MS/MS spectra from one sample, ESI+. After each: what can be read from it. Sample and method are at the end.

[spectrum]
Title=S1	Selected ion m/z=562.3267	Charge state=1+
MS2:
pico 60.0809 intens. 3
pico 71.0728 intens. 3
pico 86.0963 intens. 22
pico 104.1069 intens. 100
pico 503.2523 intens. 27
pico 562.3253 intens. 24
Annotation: A weak lead: LPC 18:0, C26H54NO7P, [M+K]+. Estimated probability 0.56. tR 491 s.
Peak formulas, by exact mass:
- 86.0963 C5H12N+
- 104.1069 C5H14NO+
- 503.2523 C23H45KO7P+ (loss of C3H9N)
- 562.3253 C26H54KNO7P+ (precursor)

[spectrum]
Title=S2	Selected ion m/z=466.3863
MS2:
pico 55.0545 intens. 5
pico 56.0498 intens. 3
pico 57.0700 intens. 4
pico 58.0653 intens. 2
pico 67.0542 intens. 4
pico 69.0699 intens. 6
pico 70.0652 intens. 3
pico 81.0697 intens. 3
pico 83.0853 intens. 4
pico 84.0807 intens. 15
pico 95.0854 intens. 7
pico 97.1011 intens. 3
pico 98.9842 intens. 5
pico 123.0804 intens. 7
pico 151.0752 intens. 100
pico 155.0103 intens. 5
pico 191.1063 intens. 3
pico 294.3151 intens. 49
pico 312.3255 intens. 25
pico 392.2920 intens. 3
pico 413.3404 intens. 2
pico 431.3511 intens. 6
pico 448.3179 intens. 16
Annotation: Small ions: 123.0804 C8H11O+, 95.0854 C7H11+, 84.0807 C5H10N+, 69.0699 C5H9+, 55.0545 C4H7+. tR 501 s.

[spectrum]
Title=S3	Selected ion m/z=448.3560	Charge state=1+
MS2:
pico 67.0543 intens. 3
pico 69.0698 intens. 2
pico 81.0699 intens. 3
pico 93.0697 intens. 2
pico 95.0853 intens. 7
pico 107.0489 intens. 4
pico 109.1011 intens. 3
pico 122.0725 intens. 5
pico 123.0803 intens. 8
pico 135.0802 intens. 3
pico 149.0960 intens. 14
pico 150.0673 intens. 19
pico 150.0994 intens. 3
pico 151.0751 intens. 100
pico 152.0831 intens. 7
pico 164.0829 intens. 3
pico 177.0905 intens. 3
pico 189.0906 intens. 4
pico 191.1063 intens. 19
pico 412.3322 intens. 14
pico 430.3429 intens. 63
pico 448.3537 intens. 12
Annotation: Small ions: 149.0960 C10H13O+, 123.0803 C8H11O+, 95.0853 C7H11+. tR 496 s.

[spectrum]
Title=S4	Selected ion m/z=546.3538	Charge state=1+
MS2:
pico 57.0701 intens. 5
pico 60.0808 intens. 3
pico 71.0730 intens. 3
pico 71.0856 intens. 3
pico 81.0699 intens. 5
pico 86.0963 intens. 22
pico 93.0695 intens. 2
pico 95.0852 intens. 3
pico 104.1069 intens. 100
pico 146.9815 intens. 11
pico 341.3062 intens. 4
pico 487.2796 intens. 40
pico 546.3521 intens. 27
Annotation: Likely formula C26H54NO7P ([M+Na]+, ion C26H54NNaO7P+). Estimated probability 0.97. tR 489 s.
Peak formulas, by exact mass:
- 57.0701 C4H9+
- 81.0699 C6H9+
- 86.0963 C5H12N+
- 104.1069 C5H14NO+
- 146.9815 C2H5NaO4P+
- 487.2796 C23H45NaO7P+ (loss of C3H9N)
- 546.3521 C26H54NNaO7P+ (precursor)

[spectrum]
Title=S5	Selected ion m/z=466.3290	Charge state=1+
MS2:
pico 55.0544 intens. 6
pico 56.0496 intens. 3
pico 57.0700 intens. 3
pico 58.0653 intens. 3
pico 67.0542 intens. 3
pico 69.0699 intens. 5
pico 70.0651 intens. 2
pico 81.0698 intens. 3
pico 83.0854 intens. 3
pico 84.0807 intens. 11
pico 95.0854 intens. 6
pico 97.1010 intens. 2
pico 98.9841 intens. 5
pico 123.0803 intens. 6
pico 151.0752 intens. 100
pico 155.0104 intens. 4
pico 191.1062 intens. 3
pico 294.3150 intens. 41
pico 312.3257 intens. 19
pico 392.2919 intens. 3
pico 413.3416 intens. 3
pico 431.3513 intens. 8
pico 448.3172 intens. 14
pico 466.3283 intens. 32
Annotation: A weak lead: LPE O-18:1, C23H48NO6P, [M+H]+. Estimated probability 0.69. tR 497 s.
Peak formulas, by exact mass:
- 55.0544 C4H7+
- 69.0699 C5H9+
- 84.0807 C5H10N+
- 95.0854 C7H11+
- 98.9841 H4O4P+
- 123.0803 C8H11O+
- 151.0752 C9H11O2+
- 294.3150 C20H40N+
- 312.3257 C20H42NO+
- 448.3172 C23H47NO5P+ (loss of H2O)
- 466.3283 C23H49NO6P+ (precursor)

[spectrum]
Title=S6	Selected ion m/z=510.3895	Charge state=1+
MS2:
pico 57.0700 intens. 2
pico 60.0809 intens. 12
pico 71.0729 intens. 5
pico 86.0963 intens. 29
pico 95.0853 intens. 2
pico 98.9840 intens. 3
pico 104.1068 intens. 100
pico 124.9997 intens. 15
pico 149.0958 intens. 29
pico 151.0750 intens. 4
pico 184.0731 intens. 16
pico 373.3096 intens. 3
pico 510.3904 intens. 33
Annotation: Likely formula C26H56NO6P ([M+H]+, ion C26H57NO6P+). Estimated probability 0.89. tR 500 s.
Peak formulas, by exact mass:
- 60.0809 C3H10N+
- 86.0963 C5H12N+
- 104.1068 C5H14NO+
- 124.9997 C2H6O4P+
- 149.0958 C10H13O+
- 184.0731 C5H15NO4P+
- 510.3904 C26H57NO6P+ (precursor)

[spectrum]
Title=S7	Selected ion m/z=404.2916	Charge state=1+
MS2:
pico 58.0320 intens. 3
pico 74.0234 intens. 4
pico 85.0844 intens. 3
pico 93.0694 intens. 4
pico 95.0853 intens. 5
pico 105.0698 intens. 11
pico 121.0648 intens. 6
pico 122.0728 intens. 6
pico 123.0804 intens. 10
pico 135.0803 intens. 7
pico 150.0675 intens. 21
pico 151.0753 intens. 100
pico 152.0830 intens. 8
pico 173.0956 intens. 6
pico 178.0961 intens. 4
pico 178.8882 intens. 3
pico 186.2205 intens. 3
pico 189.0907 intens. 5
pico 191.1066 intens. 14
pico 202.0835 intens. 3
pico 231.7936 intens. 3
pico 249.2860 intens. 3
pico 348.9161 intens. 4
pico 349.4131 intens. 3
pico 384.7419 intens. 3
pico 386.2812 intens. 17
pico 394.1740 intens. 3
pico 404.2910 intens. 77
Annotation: Tentative formulas, best first: C23H38N3O3+ 0.66. If right, neutral C23H37N3O3, [M+H]+. Assuming C23H38N3O3+: peaks explained: 386.2812 C23H36N3O2+, 191.1066 C12H15O2+, 189.0907 C12H13O2+, 173.0956 C12H13O+, 151.0753 C9H11O2+, 135.0803 C9H11O+, 123.0804 C8H11O+, 121.0648 C8H9O+, 105.0698 C8H9+, 95.0853 C7H11+, 74.0234 C2H4NO2+. Precursor loses H2O to 386.2812. tR 493 s.

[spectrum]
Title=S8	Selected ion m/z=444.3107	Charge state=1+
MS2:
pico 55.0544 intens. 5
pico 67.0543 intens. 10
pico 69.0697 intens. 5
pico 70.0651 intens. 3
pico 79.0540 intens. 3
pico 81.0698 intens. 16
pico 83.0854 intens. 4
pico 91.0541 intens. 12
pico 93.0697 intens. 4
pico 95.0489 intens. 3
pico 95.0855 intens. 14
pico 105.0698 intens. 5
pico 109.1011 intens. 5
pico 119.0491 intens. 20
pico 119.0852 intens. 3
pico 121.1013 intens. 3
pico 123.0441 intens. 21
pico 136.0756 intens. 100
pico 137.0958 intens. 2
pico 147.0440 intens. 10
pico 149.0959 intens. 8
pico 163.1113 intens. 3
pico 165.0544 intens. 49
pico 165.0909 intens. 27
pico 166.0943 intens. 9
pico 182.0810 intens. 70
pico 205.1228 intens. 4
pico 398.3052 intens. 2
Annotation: A weak lead: FA 18:2 amide of tyrosine, C27H41NO4, [M+H]+. Estimated probability 0.58. tR 489 s.
Peak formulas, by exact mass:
- 55.0544 C4H7+
- 67.0543 C5H7+
- 69.0697 C5H9+
- 81.0698 C6H9+
- 91.0541 C7H7+
- 95.0855 C7H11+
- 105.0698 C8H9+
- 109.1011 C8H13+
- 119.0491 C8H7O+
- 123.0441 C7H7O2+
- 136.0756 C8H10NO+
- 147.0440 C9H7O2+
- 149.0959 C10H13O+
- 165.0544 C9H9O3+
- 165.0909 C10H13O2+
- 182.0810 C9H12NO3+

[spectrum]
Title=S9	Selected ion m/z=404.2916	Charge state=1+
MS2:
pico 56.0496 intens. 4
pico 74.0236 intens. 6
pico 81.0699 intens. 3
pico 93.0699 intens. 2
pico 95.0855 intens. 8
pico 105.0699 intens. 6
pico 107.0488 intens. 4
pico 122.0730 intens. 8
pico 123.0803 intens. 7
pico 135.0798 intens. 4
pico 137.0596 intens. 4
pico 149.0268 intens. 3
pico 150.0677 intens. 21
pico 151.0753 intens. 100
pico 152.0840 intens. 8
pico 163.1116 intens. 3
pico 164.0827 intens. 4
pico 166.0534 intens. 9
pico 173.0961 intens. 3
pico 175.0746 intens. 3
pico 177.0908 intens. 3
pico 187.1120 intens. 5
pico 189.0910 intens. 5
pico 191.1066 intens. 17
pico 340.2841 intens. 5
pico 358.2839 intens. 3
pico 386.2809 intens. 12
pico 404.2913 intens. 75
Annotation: Tentative formulas, best first: C23H38N3O3+ 0.44; C21H43NO4P+ 0.41. Precursor loses H2O to 386.2809. Small ions: 123.0803 C8H11O+, 105.0699 C8H9+, 95.0855 C7H11+, 74.0236 C2H4NO2+. tR 488 s.

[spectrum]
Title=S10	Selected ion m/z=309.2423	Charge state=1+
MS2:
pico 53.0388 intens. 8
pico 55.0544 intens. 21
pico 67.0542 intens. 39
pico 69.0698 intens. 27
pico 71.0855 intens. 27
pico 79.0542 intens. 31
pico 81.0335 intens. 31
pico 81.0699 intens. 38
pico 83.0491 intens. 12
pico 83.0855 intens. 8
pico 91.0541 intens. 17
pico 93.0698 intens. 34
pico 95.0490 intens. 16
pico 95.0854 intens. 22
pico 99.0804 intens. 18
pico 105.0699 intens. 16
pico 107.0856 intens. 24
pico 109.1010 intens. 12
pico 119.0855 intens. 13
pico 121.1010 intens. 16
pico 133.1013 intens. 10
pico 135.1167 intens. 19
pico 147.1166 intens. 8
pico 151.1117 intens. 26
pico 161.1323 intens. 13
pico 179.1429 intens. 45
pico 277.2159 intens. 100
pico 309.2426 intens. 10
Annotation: Likely the lipid FA 18:3;O methyl ester (C19H32O3, [M+H]+). Estimated probability 0.74. tR 493 s.
Peak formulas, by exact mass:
- 53.0388 C4H5+
- 55.0544 C4H7+
- 67.0542 C5H7+
- 69.0698 C5H9+
- 71.0855 C5H11+
- 79.0542 C6H7+
- 81.0335 C5H5O+
- 81.0699 C6H9+
- 83.0491 C5H7O+
- 83.0855 C6H11+
- 91.0541 C7H7+
- 93.0698 C7H9+
- 95.0490 C6H7O+
- 95.0854 C7H11+
- 99.0804 C6H11O+
- 105.0699 C8H9+
- 107.0856 C8H11+
- 109.1010 C8H13+
- 119.0855 C9H11+
- 121.1010 C9H13+
- 133.1013 C10H13+
- 135.1167 C10H15+
- 147.1166 C11H15+
- 151.1117 C10H15O+
- 161.1323 C12H17+
- 179.1429 C12H19O+
- 277.2159 C18H29O2+ (loss of CH4O)
- 309.2426 C19H33O3+ (precursor)

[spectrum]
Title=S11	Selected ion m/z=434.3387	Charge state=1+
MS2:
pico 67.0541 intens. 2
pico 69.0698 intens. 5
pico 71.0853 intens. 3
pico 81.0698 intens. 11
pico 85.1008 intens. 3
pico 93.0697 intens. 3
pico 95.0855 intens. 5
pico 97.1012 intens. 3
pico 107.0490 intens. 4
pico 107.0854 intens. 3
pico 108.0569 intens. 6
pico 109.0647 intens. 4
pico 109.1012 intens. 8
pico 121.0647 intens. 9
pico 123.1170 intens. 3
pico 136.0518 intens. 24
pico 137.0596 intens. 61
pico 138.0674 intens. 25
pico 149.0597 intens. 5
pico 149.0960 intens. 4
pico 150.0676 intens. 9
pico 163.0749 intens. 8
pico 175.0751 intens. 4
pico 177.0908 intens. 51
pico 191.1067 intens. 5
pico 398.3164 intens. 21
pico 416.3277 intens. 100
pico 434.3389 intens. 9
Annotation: Tentative formulas, best first: C25H44N3O3+ 0.60. If right, neutral C25H43N3O3, [M+H]+. Assuming C25H44N3O3+: assigned ions: 416.3277 C25H42N3O2+, 398.3164 C25H40N3O+, 191.1067 C12H15O2+, 177.0908 C11H13O2+, 175.0751 C11H11O2+, 163.0749 C10H11O2+, 149.0960 C10H13O+, 149.0597 C9H9O2+, 137.0596 C8H9O2+, 121.0647 C8H9O+, 109.1012 C8H13+, 109.0647 C7H9O+, 107.0490 C7H7O+, 95.0855 C7H11+, 81.0698 C6H9+, 69.0698 C5H9+. Precursor loses H2O to 416.3277, 2 H2O to 398.3164. tR 493 s.

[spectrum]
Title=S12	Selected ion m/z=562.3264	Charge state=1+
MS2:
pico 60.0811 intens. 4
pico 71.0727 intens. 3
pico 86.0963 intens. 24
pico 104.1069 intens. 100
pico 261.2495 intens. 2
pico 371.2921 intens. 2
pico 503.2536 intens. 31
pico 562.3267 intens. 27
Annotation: A weak lead: LPC 18:0, C26H54NO7P, [M+K]+. Estimated probability 0.56. tR 495 s.
Peak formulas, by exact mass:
- 86.0963 C5H12N+
- 104.1069 C5H14NO+
- 503.2536 C23H45KO7P+ (loss of C3H9N)
- 562.3267 C26H54KNO7P+ (precursor)

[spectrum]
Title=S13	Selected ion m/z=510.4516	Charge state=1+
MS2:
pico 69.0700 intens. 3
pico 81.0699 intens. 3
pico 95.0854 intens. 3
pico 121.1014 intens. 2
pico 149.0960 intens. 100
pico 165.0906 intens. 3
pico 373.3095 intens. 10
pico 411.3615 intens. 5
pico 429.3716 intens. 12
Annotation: Tentative composition C31H60NO4+. This scan alone may not settle the call. Estimated probability 0.67. tR 493 s.
Peak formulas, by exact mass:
- 149.0960 C10H13O+
- 411.3615 C29H47O+ (loss of C2H13NO3)
- 429.3716 C29H49O2+ (loss of C2H11NO2)

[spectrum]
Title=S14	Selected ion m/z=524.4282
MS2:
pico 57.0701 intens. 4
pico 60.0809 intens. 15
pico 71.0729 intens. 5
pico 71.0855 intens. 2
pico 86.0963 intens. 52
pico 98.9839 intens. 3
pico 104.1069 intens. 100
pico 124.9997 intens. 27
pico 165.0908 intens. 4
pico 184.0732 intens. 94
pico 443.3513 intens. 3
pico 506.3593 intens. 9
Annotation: Tentative formulas, best first: C29H59NNaO5+ 0.12. Small ions: 104.1069 C5H14NO+, 86.0963 C5H12N+, 60.0809 C3H10N+. Commonly read as 104.1069 (choline), though other structures fit. tR 491 s.

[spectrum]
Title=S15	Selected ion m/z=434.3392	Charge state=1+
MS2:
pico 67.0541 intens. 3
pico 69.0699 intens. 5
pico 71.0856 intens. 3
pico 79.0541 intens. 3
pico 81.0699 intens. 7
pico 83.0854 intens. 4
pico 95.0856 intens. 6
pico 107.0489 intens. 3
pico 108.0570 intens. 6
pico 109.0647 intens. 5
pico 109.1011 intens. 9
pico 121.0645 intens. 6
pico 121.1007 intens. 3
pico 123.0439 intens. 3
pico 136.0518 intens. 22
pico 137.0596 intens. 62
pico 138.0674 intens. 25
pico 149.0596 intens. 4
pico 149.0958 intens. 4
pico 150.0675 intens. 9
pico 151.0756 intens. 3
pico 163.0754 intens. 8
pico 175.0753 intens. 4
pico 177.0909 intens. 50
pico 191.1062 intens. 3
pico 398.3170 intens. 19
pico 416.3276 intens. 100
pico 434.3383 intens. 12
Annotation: Tentative formulas, best first: C25H44N3O3+ 0.54. If right, neutral C25H43N3O3, [M+H]+. Assuming C25H44N3O3+: assigned ions: 416.3276 C25H42N3O2+, 398.3170 C25H40N3O+, 177.0909 C11H13O2+, 175.0753 C11H11O2+, 163.0754 C10H11O2+, 149.0958 C10H13O+, 137.0596 C8H9O2+, 121.0645 C8H9O+, 109.1011 C8H13+, 109.0647 C7H9O+, 95.0856 C7H11+, 81.0699 C6H9+, 69.0699 C5H9+. Precursor loses H2O to 416.3276, 2 H2O to 398.3170. tR 489 s.

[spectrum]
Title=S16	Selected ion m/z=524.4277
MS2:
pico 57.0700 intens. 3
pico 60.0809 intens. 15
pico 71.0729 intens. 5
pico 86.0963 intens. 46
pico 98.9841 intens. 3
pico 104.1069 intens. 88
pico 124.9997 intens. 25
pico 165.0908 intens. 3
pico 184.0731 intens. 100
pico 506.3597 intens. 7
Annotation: Small ions: 104.1069 C5H14NO+, 86.0963 C5H12N+, 60.0809 C3H10N+. Commonly read as 104.1069 (choline), though other structures fit. tR 495 s.

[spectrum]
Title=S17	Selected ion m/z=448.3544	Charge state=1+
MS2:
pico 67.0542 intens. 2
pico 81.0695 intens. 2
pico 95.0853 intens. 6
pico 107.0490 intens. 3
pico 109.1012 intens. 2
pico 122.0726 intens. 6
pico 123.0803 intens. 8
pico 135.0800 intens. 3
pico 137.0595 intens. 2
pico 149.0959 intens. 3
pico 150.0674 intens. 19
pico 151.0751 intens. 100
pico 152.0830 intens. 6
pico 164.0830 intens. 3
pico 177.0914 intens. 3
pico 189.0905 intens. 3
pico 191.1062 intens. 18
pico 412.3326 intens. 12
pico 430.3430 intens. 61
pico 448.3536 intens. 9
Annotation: Tentative formulas, best first: C26H46N3O3+ 0.65. If right, neutral C26H45N3O3, [M+H]+. Assuming C26H46N3O3+: fragment formulas: 430.3430 C26H44N3O2+, 412.3326 C26H42N3O+, 191.1062 C12H15O2+, 151.0751 C9H11O2+, 123.0803 C8H11O+, 95.0853 C7H11+. Precursor loses H2O to 430.3430, 2 H2O to 412.3326. tR 500 s.

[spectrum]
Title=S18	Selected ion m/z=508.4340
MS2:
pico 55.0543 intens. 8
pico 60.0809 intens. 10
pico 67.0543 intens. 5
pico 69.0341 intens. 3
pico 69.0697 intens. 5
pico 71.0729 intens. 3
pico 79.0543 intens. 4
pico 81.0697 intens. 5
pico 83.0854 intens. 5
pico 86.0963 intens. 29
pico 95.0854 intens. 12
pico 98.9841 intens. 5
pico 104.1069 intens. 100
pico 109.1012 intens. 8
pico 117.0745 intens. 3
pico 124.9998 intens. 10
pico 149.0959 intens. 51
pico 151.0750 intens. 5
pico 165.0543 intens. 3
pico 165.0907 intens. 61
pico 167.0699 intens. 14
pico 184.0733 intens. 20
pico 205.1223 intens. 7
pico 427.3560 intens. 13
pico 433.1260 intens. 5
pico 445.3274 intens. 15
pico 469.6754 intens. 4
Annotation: Tentative composition C31H58NO4+. This scan alone may not settle the call. Estimated probability 0.89. tR 490 s.
Peak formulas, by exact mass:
- 55.0543 C4H7+
- 67.0543 C5H7+
- 69.0697 C5H9+
- 81.0697 C6H9+
- 83.0854 C6H11+
- 95.0854 C7H11+
- 109.1012 C8H13+
- 149.0959 C10H13O+
- 151.0750 C9H11O2+
- 165.0907 C10H13O2+
- 167.0699 C9H11O3+
- 184.0733 C9H12O4+•
- 205.1223 C13H17O2+
- 427.3560 C29H47O2+ (loss of C2H11NO2)

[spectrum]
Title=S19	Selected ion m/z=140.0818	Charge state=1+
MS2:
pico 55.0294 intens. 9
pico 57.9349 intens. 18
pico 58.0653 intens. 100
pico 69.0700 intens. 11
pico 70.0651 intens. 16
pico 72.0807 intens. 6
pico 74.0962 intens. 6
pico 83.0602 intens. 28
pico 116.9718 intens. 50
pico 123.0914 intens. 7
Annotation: Likely formula C6H9N3O ([M+H]+, ion C6H10N3O+). Estimated probability 0.73. tR 499 s.
Peak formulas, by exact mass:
- 55.0294 C2H3N2+ (loss of C4H7NO)
- 58.0653 C3H8N+ (loss of C3H2N2O)
- 69.0700 C5H9+ (loss of CHN3O)
- 70.0651 C4H8N+ (loss of C2H2N2O)
- 72.0807 C4H10N+ (loss of C2N2O)
- 83.0602 C4H7N2+ (loss of C2H3NO)

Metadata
Organism or sample type: Mus musculus
MS platform: Q Exactive
Dataset: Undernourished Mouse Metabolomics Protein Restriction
